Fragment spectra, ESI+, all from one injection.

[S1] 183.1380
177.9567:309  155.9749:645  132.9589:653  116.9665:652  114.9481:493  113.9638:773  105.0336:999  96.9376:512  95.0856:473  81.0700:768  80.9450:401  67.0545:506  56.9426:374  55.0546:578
C11H19O2+; most likely C11H18O2 as [M+H]+. No structure assigned. Some main peaks are unassigned, so the spectrum may be mixed.

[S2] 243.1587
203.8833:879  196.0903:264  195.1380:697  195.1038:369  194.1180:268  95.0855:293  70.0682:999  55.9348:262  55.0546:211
By mass alone: 95.0855 C7H11+, 55.0546 C4H7+.

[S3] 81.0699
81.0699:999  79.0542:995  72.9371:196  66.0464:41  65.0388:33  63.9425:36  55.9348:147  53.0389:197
Ion formula C6H9+; adduct and structure open.

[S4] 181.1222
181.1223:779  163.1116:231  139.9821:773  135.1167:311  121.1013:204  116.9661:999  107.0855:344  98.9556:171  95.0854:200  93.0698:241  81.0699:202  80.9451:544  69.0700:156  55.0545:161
Ion formula C11H17O2+; adduct and structure open.

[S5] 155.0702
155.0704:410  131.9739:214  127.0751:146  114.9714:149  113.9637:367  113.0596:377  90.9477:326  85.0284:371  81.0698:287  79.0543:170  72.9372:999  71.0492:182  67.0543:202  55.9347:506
Ion formula C8H11O3+; adduct and structure open. Some main peaks are unassigned, so the spectrum may be mixed.

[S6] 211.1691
144.9613:756  116.9662:999  111.0439:358 [C6H7O2+]  109.1014:250 [C8H13+]  95.0856:510 [C7H11+]  91.0543:268 [C7H7+]  83.0856:320 [C6H11+]  81.0700:667 [C6H9+]  80.9452:417  79.0544:265 [C6H7+]  71.0493:547 [C4H7O+]  69.0700:241 [C5H9+]  67.0544:556 [C5H7+]  55.0546:946 [C4H7+]
C13H23O2+; most likely C13H22O2 as [M+H]+. No structure assigned.

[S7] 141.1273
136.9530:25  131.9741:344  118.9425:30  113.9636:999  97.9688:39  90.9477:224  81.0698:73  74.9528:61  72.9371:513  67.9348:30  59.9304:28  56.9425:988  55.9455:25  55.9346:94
Ion formula probably C9H17O+. Some main peaks are unassigned, so the spectrum may be mixed.

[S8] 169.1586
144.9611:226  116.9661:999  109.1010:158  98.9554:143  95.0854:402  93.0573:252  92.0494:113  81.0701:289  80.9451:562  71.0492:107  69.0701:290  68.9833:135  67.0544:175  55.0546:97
C11H21O+; most likely C11H20O as [M+H]+. No structure assigned. Some main peaks are unassigned, so the spectrum may be mixed.
